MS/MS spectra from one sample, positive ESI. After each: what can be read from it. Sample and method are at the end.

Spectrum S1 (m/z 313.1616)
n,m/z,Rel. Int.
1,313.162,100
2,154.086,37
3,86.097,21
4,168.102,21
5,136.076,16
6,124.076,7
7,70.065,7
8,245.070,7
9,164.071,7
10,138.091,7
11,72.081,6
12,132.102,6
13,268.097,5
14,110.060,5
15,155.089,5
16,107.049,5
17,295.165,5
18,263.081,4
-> Small ions: 86.097 C5H12N+, 72.081 C4H10N+, 70.065 C4H8N+. Possible markers: 86.097 (leucine or isoleucine immonium), 70.065 (proline immonium). Formula: undetermined. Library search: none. tR 2.7 min.

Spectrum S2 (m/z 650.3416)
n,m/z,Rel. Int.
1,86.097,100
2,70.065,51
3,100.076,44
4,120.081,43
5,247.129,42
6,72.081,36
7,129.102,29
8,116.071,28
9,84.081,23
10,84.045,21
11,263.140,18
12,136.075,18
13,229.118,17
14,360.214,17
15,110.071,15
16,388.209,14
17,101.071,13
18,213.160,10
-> Ion formula probably C31H48N5O10+. This scan alone may not settle the call. Confidence 0.73. tR 2.8 min.
Peak assignments: m/z 70.065 C4H8N+ | m/z 72.081 C4H10N+ | m/z 84.045 C4H6NO+ | m/z 84.081 C5H10N+ | m/z 86.097 C5H12N+ | m/z 100.076 C5H10NO+ | m/z 101.071 C4H9N2O+ | m/z 110.071 C5H8N3+ | m/z 116.071 C5H10NO2+ | m/z 120.081 C8H10N+ | m/z 136.075 C8H10NO+ | m/z 213.160 C11H21N2O2+ | m/z 229.118 C10H17N2O4+ | m/z 247.129 C10H19N2O5+ | m/z 263.140 C14H19N2O3+ | m/z 388.209 C17H30N3O7+

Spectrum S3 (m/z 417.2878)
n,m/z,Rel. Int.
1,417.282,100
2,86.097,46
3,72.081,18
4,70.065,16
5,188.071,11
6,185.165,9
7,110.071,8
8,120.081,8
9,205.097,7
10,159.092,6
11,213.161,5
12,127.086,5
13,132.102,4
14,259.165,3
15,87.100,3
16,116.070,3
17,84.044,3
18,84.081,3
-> Small ions: 120.081 C8H10N+, 116.070 C5H10NO2+, 86.097 C5H12N+, 84.081 C5H10N+, 84.044 C4H6NO+, 72.081 C4H10N+, 70.065 C4H8N+. Possible markers: 120.081 (phenylalanine immonium), 86.097 (leucine or isoleucine immonium), 70.065 (proline immonium). Formula: undetermined. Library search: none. tR 2.8 min.

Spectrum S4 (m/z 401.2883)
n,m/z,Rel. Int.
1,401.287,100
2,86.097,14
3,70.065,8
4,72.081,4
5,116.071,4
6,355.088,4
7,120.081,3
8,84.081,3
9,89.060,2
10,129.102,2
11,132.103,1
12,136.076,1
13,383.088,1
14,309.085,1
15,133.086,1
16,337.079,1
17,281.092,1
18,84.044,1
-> Small ions: 132.103 C6H14NO2+, 120.081 C8H10N+, 116.071 C5H10NO2+, 89.060 C4H9O2+, 86.097 C5H12N+, 84.081 C5H10N+, 72.081 C4H10N+, 70.065 C4H8N+. Possible markers: 120.081 (phenylalanine immonium), 89.060 (polyethylene glycol unit), 86.097 (leucine or isoleucine immonium). Formula: undetermined. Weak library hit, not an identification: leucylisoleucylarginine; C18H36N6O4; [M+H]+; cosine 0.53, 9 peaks. tR 2.8 min.

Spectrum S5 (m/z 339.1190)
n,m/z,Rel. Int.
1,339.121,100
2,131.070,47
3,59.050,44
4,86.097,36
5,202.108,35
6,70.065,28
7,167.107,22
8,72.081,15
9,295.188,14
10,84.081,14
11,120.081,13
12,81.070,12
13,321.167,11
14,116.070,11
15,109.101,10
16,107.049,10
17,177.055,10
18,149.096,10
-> Small ions: 120.081 C8H10N+, 116.070 C5H10NO2+, 109.101 C8H13+, 86.097 C5H12N+, 84.081 C5H10N+, 81.070 C6H9+, 72.081 C4H10N+, 70.065 C4H8N+, 59.050 C3H7O+. Possible markers: 120.081 (phenylalanine immonium), 86.097 (leucine or isoleucine immonium), 84.081 (lysine or pipecolate immonium). Ranked ion formulas (unconfirmed): C15H19N2O7+ (88% of fragment height). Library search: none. tR 2.8 min.

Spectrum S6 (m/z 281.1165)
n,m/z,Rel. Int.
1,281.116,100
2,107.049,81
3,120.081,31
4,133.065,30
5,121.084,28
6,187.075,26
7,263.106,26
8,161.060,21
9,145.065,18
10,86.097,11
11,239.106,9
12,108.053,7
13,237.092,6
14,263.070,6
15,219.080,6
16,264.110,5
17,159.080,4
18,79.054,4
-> Mass differences fit H2O to 263.106, C2H2O to 239.106. Small ions: 120.081 C8H10N+, 86.097 C5H12N+. Possible markers: 120.081 (phenylalanine immonium). Formula: undetermined. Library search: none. tR 2.8 min.

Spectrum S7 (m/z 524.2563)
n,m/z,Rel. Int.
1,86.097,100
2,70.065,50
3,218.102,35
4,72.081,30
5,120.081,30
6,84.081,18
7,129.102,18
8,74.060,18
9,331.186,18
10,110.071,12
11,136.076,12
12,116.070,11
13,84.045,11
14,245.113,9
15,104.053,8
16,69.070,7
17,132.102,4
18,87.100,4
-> Small ions: 120.081 C8H10N+, 116.070 C5H10NO2+, 86.097 C5H12N+, 84.081 C5H10N+, 84.045 C4H6NO+, 74.060 C3H8NO+, 72.081 C4H10N+, 70.065 C4H8N+, 69.070 C5H9+. Possible markers: 120.081 (phenylalanine immonium), 86.097 (leucine or isoleucine immonium), 84.081 (lysine or pipecolate immonium). Formula: undetermined. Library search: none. tR 2.8 min.

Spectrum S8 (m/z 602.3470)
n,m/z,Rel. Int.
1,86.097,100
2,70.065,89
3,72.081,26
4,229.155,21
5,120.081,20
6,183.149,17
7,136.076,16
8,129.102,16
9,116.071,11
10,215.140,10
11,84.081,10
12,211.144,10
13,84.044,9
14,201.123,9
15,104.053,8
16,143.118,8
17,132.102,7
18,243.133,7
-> Small ions: 120.081 C8H10N+, 116.071 C5H10NO2+, 86.097 C5H12N+, 84.081 C5H10N+, 84.044 C4H6NO+, 72.081 C4H10N+, 70.065 C4H8N+. Possible markers: 120.081 (phenylalanine immonium), 86.097 (leucine or isoleucine immonium), 70.065 (proline immonium). Formula: undetermined. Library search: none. tR 2.8 min.

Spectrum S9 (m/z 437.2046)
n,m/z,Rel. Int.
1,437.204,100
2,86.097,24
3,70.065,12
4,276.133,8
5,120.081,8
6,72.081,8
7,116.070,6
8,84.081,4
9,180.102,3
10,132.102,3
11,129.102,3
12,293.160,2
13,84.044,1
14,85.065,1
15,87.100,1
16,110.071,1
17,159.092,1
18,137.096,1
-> C23H30N2NaO5+; most likely C23H30N2O5 as [M+Na]+. No structure assigned. Another ion of the same compound would help confirm this. Confidence 0.80. tR 2.8 min.
Peak assignments: m/z 70.065 C4H8N+ | m/z 72.081 C4H10N+ | m/z 84.044 C4H6NO+ | m/z 84.081 C5H10N+ | m/z 85.065 C5H9O+ | m/z 86.097 C5H12N+ | m/z 116.070 C5H10NO2+ | m/z 120.081 C8H10N+ | m/z 132.102 C6H14NO2+ | m/z 137.096 C9H13O+ | m/z 159.092 C10H11N2+ | m/z 180.102 C10H14NO2+ | m/z 276.133 C14H21NaO4+• | m/z 437.204 C23H30N2NaO5+ (precursor)

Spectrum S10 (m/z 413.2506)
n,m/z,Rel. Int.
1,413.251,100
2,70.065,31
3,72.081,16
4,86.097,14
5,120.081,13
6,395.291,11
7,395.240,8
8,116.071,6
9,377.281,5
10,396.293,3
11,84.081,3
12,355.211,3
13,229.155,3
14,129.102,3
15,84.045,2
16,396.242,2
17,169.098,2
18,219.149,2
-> Mass differences fit H2O to 395.240. Small ions: 120.081 C8H10N+, 116.071 C5H10NO2+, 86.097 C5H12N+, 84.081 C5H10N+, 84.045 C4H6NO+, 72.081 C4H10N+, 70.065 C4H8N+. Possible markers: 120.081 (phenylalanine immonium), 86.097 (leucine or isoleucine immonium), 70.065 (proline immonium). Formula: undetermined. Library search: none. tR 2.8 min.

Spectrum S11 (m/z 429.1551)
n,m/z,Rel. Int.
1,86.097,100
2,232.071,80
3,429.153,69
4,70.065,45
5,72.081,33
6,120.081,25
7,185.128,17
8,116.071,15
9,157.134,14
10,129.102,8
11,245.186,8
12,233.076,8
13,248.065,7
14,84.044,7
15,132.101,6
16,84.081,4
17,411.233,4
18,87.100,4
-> Small ions: 120.081 C8H10N+, 116.071 C5H10NO2+, 86.097 C5H12N+, 84.044 C4H6NO+, 72.081 C4H10N+, 70.065 C4H8N+. Possible markers: 120.081 (phenylalanine immonium), 86.097 (leucine or isoleucine immonium), 70.065 (proline immonium). Formula: undetermined. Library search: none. tR 2.8 min.

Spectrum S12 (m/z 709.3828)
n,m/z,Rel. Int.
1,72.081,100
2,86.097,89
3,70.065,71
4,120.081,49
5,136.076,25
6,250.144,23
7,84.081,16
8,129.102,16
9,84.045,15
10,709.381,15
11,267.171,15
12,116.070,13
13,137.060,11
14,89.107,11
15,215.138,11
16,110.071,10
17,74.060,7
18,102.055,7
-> Small ions: 120.081 C8H10N+, 116.070 C5H10NO2+, 102.055 C4H8NO2+, 89.107 C4H13N2+, 86.097 C5H12N+, 84.081 C5H10N+, 84.045 C4H6NO+, 74.060 C3H8NO+, 72.081 C4H10N+, 70.065 C4H8N+. Possible markers: 120.081 (phenylalanine immonium), 86.097 (leucine or isoleucine immonium), 84.081 (lysine or pipecolate immonium). Formula: undetermined. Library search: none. tR 2.8 min.

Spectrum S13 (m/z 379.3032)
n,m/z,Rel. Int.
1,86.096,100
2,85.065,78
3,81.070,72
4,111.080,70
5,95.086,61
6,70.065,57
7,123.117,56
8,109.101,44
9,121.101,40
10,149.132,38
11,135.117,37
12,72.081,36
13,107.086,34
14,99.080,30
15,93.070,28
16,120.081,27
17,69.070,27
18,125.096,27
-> Small ions: 149.132 C11H17+, 135.117 C10H15+, 123.117 C9H15+, 121.101 C9H13+, 120.081 C8H10N+, 109.101 C8H13+, 107.086 C8H11+, 95.086 C7H11+, 93.070 C7H9+, 86.096 C5H12N+, 81.070 C6H9+, 72.081 C4H10N+, 70.065 C4H8N+, 69.070 C5H9+. Possible markers: 120.081 (phenylalanine immonium), 86.096 (leucine or isoleucine immonium), 70.065 (proline immonium). Formula: undetermined. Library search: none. tR 2.8 min.

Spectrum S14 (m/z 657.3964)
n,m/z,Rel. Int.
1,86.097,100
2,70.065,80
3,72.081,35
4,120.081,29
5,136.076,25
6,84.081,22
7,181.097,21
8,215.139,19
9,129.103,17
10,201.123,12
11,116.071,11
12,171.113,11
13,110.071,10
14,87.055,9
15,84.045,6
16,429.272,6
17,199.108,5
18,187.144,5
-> Small ions: 120.081 C8H10N+, 116.071 C5H10NO2+, 87.055 C3H7N2O+, 86.097 C5H12N+, 84.081 C5H10N+, 84.045 C4H6NO+, 72.081 C4H10N+, 70.065 C4H8N+. Possible markers: 120.081 (phenylalanine immonium), 86.097 (leucine or isoleucine immonium), 84.081 (lysine or pipecolate immonium). Ranked ion formulas (unconfirmed): C33H57N2O11+ (96% of fragment height). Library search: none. tR 2.8 min.

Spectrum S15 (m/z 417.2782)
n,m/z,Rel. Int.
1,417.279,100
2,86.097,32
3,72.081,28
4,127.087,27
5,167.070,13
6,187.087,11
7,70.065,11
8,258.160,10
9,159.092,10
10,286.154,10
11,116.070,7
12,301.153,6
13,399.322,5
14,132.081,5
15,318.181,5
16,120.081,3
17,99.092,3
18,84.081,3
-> Small ions: 132.081 C9H10N+, 120.081 C8H10N+, 116.070 C5H10NO2+, 99.092 C5H11N2+, 86.097 C5H12N+, 84.081 C5H10N+, 72.081 C4H10N+, 70.065 C4H8N+. Possible markers: 86.097 (leucine or isoleucine immonium), 70.065 (proline immonium). Ranked ion formulas (unconfirmed): C21H41N2O4S+ (74% of fragment height). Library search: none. tR 2.8 min.

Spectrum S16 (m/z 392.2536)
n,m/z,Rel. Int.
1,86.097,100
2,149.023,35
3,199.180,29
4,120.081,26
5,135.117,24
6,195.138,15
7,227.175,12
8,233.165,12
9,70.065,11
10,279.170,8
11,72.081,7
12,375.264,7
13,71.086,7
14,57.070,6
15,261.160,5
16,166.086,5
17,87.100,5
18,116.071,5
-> [M+H]+ of C21H33N3O4; a weak lead is Leu-Ile-Phe, CCC(C)C(NC(=O)C(N)CC(C)C)C(=O)NC(Cc1ccccc1)C(=O)O or something close to it. Class: Polypeptides. Confidence 0.52. tR 2.8 min.
Peak assignments: m/z 57.070 C4H9+ | m/z 70.065 C4H8N+ | m/z 71.086 C5H11+ | m/z 72.081 C4H10N+ | m/z 86.097 C5H12N+ | m/z 116.071 C5H10NO2+ | m/z 120.081 C8H10N+ | m/z 135.117 C10H15+ | m/z 149.023 C8H5O3+ | m/z 166.086 C9H12NO2+ | m/z 195.138 C12H19O2+ | m/z 199.180 C11H23N2O+ | m/z 227.175 C12H23N2O2+ | m/z 233.165 C14H21N2O+ | m/z 261.160 C15H21N2O2+ | m/z 279.170 C15H23N2O3+

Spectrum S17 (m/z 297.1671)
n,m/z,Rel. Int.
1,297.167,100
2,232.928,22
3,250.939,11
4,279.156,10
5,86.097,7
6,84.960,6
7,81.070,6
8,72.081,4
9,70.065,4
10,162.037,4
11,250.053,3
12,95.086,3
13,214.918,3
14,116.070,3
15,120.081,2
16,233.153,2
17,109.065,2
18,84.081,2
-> Mass differences fit H2O to 279.156. Small ions: 120.081 C8H10N+, 116.070 C5H10NO2+, 95.086 C7H11+, 86.097 C5H12N+, 84.081 C5H10N+, 81.070 C6H9+, 72.081 C4H10N+, 70.065 C4H8N+. Possible markers: 86.097 (leucine or isoleucine immonium), 70.065 (proline immonium). Formula: undetermined. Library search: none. tR 2.8 min.

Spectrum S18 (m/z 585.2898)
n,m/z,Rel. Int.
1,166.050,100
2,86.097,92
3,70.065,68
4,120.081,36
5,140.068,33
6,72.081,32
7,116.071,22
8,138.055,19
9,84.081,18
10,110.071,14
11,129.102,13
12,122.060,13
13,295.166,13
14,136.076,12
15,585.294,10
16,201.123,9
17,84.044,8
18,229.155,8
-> Ion formula probably C30H41N4O8+. Another ion of the same compound would help confirm this. Confidence 0.52. tR 2.8 min.
Peak assignments: m/z 70.065 C4H8N+ | m/z 72.081 C4H10N+ | m/z 84.044 C4H6NO+ | m/z 84.081 C5H10N+ | m/z 86.097 C5H12N+ | m/z 110.071 C5H8N3+ | m/z 116.071 C5H10NO2+ | m/z 120.081 C8H10N+ | m/z 122.060 C7H8NO+ | m/z 136.076 C8H10NO+ | m/z 138.055 C7H8NO2+ | m/z 140.068 C5H8N4O+• | m/z 166.050 C8H8NO3+ | m/z 201.123 C9H17N2O3+ | m/z 229.155 C11H21N2O3+ | m/z 295.166 C15H23N2O4+ | m/z 585.294 C30H41N4O8+ (precursor)

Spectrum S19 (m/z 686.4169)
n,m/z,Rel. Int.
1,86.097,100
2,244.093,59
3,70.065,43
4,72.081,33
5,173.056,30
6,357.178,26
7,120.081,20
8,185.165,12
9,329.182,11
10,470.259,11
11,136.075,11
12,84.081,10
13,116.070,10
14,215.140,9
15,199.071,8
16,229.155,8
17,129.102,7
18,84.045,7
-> Small ions: 120.081 C8H10N+, 116.070 C5H10NO2+, 86.097 C5H12N+, 84.081 C5H10N+, 84.045 C4H6NO+, 72.081 C4H10N+, 70.065 C4H8N+. Possible markers: 120.081 (phenylalanine immonium), 86.097 (leucine or isoleucine immonium), 70.065 (proline immonium). Formula: undetermined. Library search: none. tR 2.8 min.

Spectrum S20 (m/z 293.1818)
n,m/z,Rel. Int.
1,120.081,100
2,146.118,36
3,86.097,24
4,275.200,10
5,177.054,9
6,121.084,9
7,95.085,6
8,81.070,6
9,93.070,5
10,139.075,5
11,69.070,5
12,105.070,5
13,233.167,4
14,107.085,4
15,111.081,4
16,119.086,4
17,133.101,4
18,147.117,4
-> Small ions: 95.085 C7H11+, 93.070 C7H9+, 86.097 C5H12N+, 81.070 C6H9+. Possible markers: 86.097 (leucine or isoleucine immonium). Ranked ion formulas (unconfirmed): C11H25N4O5+ (83% of fragment height). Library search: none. tR 2.8 min.

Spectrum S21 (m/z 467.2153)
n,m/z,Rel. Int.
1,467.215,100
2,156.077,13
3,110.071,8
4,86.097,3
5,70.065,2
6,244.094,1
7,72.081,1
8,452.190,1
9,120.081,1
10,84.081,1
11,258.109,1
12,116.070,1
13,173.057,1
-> Tentatively JBIR-94, COc1cc(CCC(=O)NCCCCNC(=O)CCc2ccc(O)c(OC)c2)ccc1O (C24H32N2O6, [M+Na]+). Another ion of the same compound would help confirm this. Confidence 0.55. tR 2.9 min.
Peak assignments: m/z 70.065 C4H8N+ | m/z 72.081 C4H10N+ | m/z 84.081 C5H10N+ | m/z 86.097 C5H12N+ | m/z 116.070 C5H10NO2+ | m/z 120.081 C8H10N+ | m/z 173.057 C9H10NaO2+ | m/z 244.094 C12H15NNaO3+ | m/z 258.109 C13H17NNaO3+ | m/z 467.215 C24H32N2NaO6+ (precursor)

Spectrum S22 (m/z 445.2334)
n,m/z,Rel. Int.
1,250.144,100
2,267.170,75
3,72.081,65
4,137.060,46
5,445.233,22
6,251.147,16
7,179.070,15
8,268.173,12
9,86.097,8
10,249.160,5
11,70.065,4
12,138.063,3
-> Tentatively JBIR-94, COc1cc(CCC(=O)NCCCCNC(=O)CCc2ccc(O)c(OC)c2)ccc1O (C24H32N2O6, [M+H]+). Class: Phenols. Confidence 0.70. tR 2.9 min.
Peak assignments: m/z 72.081 C4H10N+ | m/z 86.097 C5H12N+ | m/z 137.060 C8H9O2+ | m/z 179.070 C10H11O3+ | m/z 249.160 C14H21N2O2+ | m/z 250.144 C14H20NO3+ | m/z 267.170 C14H23N2O3+ | m/z 445.233 C24H33N2O6+ (precursor)
Ranked candidates for C24H32N2O6 [M+H]+: JBIR-94, COc1cc(CCC(=O)NCCCCNC(=O)CCc2ccc(O)c(OC)c2)ccc1O (0.70) | something else (0.30)

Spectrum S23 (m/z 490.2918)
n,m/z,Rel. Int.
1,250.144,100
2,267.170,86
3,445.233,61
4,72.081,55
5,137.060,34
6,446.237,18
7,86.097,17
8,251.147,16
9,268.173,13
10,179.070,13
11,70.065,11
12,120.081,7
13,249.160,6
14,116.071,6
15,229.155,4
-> Ion formula probably C26H40N3O6+. Confidence 0.55. tR 2.9 min.
Peak assignments: m/z 70.065 C4H8N+ | m/z 72.081 C4H10N+ | m/z 86.097 C5H12N+ | m/z 116.071 C5H10NO2+ | m/z 120.081 C8H10N+ | m/z 137.060 C8H9O2+ | m/z 179.070 C10H11O3+ | m/z 229.155 C11H21N2O3+ | m/z 249.160 C14H21N2O2+ | m/z 250.144 C14H20NO3+ | m/z 267.170 C14H23N2O3+ | m/z 445.233 C24H33N2O6+ loss of C2H7N

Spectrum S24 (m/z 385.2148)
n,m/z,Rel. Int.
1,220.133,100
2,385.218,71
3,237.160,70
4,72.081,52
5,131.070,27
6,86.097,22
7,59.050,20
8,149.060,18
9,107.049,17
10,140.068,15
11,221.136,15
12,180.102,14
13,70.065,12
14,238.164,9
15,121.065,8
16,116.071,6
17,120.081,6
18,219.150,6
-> Small ions: 120.081 C8H10N+, 116.071 C5H10NO2+, 86.097 C5H12N+, 72.081 C4H10N+, 70.065 C4H8N+, 59.050 C3H7O+. Possible markers: 86.097 (leucine or isoleucine immonium). Ranked ion formulas (unconfirmed): C19H33N2O4S+ (93% of fragment height). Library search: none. tR 2.9 min.

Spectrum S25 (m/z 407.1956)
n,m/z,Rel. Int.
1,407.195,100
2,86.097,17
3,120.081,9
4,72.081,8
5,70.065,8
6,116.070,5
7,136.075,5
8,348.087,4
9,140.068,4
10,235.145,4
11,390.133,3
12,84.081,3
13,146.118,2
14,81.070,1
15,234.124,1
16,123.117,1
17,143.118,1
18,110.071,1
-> C22H28N2NaO4+; most likely C22H28N2O4 as [M+Na]+. No structure assigned. Another ion of the same compound would help confirm this. Confidence 0.72. tR 2.9 min.
Peak assignments: m/z 70.065 C4H8N+ | m/z 72.081 C4H10N+ | m/z 81.070 C6H9+ | m/z 84.081 C5H10N+ | m/z 86.097 C5H12N+ | m/z 116.070 C5H10NO2+ | m/z 120.081 C8H10N+ | m/z 123.117 C9H15+ | m/z 136.075 C8H10NO+ | m/z 140.068 C5H11NNaO2+ | m/z 143.118 C7H15N2O+ | m/z 146.118 C7H16NO2+ | m/z 234.124 C15H17NNa+ | m/z 407.195 C22H28N2NaO4+ (precursor)

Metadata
Organism or sample type: Mus musculus
Instrument: Q Exactive
Strain: C57BL/6N
Method: C18 UHPLC, Q Exactive, positive mode
Material: feces
Dataset: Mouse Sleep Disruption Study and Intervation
